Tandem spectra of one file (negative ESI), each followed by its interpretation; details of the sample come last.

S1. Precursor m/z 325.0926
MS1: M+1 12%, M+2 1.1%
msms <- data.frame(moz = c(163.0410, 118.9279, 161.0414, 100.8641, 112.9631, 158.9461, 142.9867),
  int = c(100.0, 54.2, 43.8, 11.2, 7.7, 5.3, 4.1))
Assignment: Best ion formula, uncertain: C15H17O8-. Much of the strong signal is not assigned to this ion. Observed at 42.1 min. Collision energy 35.

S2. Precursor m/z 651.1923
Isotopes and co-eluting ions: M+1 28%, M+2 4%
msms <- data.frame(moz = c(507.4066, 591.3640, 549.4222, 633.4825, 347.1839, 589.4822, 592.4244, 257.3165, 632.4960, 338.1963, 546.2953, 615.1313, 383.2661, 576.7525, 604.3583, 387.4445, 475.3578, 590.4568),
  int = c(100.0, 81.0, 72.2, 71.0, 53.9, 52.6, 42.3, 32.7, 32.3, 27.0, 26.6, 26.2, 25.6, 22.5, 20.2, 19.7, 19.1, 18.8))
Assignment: Best ion formula, uncertain: C30H35O16-. This scan alone may not settle the call. Much of the strong signal is not assigned to this ion. Observed at 42.1 min. Collision energy 35.

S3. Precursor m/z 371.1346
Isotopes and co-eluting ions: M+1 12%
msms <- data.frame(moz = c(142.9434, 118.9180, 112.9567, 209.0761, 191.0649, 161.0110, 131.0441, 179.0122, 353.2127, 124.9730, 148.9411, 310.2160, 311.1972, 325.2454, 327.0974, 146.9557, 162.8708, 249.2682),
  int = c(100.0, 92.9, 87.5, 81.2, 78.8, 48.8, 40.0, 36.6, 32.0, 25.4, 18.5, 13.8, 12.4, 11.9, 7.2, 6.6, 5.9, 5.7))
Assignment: Best ion formula, uncertain: C17H23O9-. Much of the strong signal is not assigned to this ion. Observed at 42.1 min. Collision energy 35.

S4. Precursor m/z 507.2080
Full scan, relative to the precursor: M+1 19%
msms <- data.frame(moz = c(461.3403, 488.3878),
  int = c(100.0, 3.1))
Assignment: Composition C22H35O13-; not identified further. This scan alone may not settle the call. Much of the strong signal is not assigned to this ion. Observed at 42.2 min. Collision energy 35.

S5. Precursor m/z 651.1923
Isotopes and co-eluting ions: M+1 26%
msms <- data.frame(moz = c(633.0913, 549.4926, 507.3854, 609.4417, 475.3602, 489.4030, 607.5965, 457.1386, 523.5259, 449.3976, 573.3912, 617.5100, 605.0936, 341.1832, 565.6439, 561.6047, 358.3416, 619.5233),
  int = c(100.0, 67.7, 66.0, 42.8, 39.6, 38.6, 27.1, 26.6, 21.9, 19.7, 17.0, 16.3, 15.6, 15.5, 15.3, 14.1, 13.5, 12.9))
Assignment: Best ion formula, uncertain: C30H35O16-. Much of the strong signal is not assigned to this ion. Observed at 42.2 min. Collision energy 35.

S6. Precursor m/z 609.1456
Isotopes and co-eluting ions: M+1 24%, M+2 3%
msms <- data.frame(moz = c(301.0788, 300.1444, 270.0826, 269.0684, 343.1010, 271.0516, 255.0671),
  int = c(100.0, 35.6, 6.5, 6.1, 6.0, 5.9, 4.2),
  label = c("C9H17O11-", NA, NA, NA, NA, NA, "C15H11O4-"))
Assignment: Best ion formula, uncertain: C27H29O16-. (p = 0.90). Observed at 42.2 min. Collision energy 35.

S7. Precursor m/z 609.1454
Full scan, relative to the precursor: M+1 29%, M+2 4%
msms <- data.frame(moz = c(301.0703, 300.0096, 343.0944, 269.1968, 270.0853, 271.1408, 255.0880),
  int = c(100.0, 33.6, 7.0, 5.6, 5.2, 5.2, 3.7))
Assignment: Best ion formula, uncertain: C27H29O16-. This scan alone may not settle the call. Observed at 42.2 min. Collision energy 35.

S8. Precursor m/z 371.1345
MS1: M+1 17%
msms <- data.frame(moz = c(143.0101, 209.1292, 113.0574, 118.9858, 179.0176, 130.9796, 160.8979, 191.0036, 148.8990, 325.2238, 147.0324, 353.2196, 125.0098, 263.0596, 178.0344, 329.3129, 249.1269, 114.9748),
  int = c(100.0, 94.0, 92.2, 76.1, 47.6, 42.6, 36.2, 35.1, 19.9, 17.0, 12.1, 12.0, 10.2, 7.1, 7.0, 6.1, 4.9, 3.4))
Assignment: Best ion formula, uncertain: C17H23O9-. Much of the strong signal is not assigned to this ion. Observed at 42.2 min. Collision energy 35.

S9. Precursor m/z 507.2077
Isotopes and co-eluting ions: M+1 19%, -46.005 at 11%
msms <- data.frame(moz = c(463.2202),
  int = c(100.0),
  label = c("C21H35O11- (loss of CO2)"))
Assignment: Best ion formula, uncertain: C22H35O13-. (p = 0.65). Observed at 42.2 min. Collision energy 35.

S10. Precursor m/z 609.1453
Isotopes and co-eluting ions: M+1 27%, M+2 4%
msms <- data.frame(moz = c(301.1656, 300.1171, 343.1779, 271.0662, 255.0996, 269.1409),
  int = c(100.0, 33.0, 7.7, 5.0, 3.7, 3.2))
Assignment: Best ion formula, uncertain: C27H29O16-. Observed at 42.2 min. Collision energy 35.

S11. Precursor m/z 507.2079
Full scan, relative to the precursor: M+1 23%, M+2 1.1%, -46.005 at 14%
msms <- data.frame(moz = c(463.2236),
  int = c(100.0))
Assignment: Composition C22H35O13-; not identified further. This scan alone may not settle the call. Observed at 42.2 min. Collision energy 35.

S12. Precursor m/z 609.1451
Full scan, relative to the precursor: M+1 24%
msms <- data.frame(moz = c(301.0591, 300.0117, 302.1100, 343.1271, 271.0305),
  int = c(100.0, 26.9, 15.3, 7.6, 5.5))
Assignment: Best ion formula, uncertain: C27H29O16-. This scan alone may not settle the call. Observed at 42.2 min. Collision energy 35.

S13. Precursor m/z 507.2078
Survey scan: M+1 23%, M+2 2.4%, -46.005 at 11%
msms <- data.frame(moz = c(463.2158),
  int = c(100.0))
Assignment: Best ion formula, uncertain: C35H27N2O2-. Observed at 42.2 min. Collision energy 35.

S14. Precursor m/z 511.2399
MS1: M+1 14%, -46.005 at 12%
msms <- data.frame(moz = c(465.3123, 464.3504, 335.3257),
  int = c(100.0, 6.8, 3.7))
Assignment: Composition C22H39O13-; not identified further. This scan alone may not settle the call. Much of the strong signal is not assigned to this ion. Observed at 42.3 min. Collision energy 35.

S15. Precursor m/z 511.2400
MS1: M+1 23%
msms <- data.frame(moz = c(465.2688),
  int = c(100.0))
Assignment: Composition C22H39O13-; not identified further. This scan alone may not settle the call. Much of the strong signal is not assigned to this ion. Observed at 42.3 min. Collision energy 35.

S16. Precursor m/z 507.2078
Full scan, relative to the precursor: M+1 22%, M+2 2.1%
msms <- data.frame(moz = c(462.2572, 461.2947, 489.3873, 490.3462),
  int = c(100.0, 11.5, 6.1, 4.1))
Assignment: Composition C22H35O13-; not identified further. This scan alone may not settle the call. Much of the strong signal is not assigned to this ion. Observed at 42.3 min. Collision energy 35.

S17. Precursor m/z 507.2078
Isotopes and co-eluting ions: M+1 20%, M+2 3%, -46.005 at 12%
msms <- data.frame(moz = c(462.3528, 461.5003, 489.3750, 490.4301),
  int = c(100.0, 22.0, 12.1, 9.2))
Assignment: Composition C22H35O13-; not identified further. This scan alone may not settle the call. Much of the strong signal is not assigned to this ion. Observed at 42.3 min. Collision energy 35.

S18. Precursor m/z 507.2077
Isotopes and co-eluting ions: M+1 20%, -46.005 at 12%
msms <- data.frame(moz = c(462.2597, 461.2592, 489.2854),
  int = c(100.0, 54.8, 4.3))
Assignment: Composition C22H35O13-; not identified further. This scan alone may not settle the call. Much of the strong signal is not assigned to this ion. Observed at 42.3 min. Collision energy 35.

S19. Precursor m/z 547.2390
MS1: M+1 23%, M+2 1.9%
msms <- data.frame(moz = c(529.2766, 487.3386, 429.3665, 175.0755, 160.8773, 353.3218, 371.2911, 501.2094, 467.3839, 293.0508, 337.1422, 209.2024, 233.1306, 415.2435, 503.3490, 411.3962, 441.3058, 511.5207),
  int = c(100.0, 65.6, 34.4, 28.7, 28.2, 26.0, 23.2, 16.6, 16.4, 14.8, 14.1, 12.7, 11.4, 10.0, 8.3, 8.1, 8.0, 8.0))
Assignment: Best ion formula, uncertain: C25H39O13-. This scan alone may not settle the call. Much of the strong signal is not assigned to this ion. Observed at 42.4 min. Collision energy 35.

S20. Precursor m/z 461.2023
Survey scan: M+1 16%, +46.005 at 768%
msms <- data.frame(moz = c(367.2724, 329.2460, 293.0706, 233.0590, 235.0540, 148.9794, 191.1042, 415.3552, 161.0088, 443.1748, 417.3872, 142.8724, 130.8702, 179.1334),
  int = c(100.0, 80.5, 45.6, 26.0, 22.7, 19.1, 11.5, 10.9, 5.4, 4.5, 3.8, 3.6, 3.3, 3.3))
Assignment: Best ion formula, uncertain: C21H33O11-. This ion alone may not settle the call. Much of the strong signal is not assigned to this ion. Observed at 42.4 min. Collision energy 35.

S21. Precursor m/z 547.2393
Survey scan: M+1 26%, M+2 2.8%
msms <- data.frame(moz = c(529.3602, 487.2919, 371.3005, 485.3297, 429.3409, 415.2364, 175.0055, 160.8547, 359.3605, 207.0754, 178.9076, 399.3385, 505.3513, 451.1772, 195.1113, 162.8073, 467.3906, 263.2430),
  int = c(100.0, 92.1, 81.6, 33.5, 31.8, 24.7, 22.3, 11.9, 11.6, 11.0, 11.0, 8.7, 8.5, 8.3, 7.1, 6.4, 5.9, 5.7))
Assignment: Best ion formula, uncertain: C25H39O13-. Much of the strong signal is not assigned to this ion. Observed at 42.4 min. Collision energy 35.

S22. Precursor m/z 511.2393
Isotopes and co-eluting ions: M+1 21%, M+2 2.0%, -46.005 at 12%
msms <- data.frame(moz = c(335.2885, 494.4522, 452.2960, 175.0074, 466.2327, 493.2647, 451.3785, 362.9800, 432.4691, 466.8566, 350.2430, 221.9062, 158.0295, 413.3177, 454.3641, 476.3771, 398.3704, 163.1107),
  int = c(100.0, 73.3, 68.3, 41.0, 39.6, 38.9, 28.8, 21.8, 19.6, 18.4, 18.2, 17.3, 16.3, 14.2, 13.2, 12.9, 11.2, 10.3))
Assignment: Best ion formula, uncertain: C22H39O13-. This scan alone may not settle the call. Much of the strong signal is not assigned to this ion. Observed at 42.4 min. Collision energy 35.

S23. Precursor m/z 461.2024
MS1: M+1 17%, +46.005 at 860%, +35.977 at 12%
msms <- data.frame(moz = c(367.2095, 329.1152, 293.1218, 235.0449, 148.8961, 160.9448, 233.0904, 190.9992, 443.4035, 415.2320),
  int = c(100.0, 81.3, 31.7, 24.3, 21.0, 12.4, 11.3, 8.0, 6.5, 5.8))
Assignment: Best ion formula, uncertain: C21H33O11-. This ion alone may not settle the call. Observed at 42.4 min. Collision energy 35.

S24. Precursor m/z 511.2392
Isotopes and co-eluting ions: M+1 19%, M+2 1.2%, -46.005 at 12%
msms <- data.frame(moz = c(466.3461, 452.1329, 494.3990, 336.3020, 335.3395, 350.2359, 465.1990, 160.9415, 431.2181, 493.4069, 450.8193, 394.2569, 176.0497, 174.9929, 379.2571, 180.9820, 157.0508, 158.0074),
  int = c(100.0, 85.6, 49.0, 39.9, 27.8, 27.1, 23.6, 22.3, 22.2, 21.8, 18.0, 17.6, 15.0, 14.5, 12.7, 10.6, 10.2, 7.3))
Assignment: Best ion formula, uncertain: C22H39O13-. This scan alone may not settle the call. Much of the strong signal is not assigned to this ion. Observed at 42.4 min. Collision energy 35.

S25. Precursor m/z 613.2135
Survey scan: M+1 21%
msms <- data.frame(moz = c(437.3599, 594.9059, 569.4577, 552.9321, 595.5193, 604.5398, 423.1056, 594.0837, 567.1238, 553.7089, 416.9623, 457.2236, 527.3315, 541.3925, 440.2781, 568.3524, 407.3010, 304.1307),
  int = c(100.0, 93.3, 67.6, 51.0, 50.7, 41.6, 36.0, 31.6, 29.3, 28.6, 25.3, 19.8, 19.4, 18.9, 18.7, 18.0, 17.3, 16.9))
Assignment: Best ion formula, uncertain: C28H37O15-. Much of the strong signal is not assigned to this ion. Observed at 42.4 min. Collision energy 35.

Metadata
Listed for the study as a whole: Petroselinum crispum, blank sample
Instrument: LTQ-FT (Thermo Fisher Scientific)
Sample metadata: cultivar: Paramount; tissue: shoot; treatment: cultivation shelf grown; organism: Petroselinum crispum
Project: LC-MS analysis of parsley
